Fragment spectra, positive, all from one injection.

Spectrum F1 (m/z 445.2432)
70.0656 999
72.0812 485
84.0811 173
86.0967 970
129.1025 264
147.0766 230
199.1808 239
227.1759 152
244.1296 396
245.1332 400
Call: No confident match or formula. RT 0.6 min.

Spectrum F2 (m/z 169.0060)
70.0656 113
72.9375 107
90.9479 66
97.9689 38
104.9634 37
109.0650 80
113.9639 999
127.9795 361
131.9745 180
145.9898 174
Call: Probably not a sample metabolite as such: iron adduct ion, FeC5H9N2O+. (p = 0.93). RT 0.8 min.

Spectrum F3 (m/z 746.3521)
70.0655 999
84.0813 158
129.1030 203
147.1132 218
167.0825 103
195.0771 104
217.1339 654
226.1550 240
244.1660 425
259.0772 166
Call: Ion C35H52N7O9S+, likely [M+H]+ of C35H51N7O9S; structure open. (p = 0.83). RT 3.9 min.
Peak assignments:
  m/z 70.0655 C4H8N+
  m/z 84.0813 C5H10N+
  m/z 129.1030 C6H13N2O+
  m/z 147.1132 C6H15N2O2+
  m/z 167.0825 C8H11N2O2+
  m/z 195.0771 C9H11N2O3+
  m/z 217.1339 C13H17N2O+
  m/z 226.1550 C11H20N3O2+
  m/z 244.1660 C11H22N3O3+
Ranked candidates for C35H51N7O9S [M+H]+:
  CS(=O)CCC(NC(=O)C1CCC(=O)N1)C(=O)N1CCCC1C(=O)NC(Cc1ccccc1)C(=O)N1CCCC1C(=O)NC(CCCCN)C(=O)O (in silico) (0.20)
  other (0.80)

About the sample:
MS platform: Q Exactive
Preparation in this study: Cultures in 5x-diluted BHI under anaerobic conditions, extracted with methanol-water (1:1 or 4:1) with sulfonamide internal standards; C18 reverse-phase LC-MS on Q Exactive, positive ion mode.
Run type: medium control
Setting: anaerobic culture
Method: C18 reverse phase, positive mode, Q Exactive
Extract: methanol-water (1:1)
Medium: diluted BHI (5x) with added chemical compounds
Time: 48 h
Title: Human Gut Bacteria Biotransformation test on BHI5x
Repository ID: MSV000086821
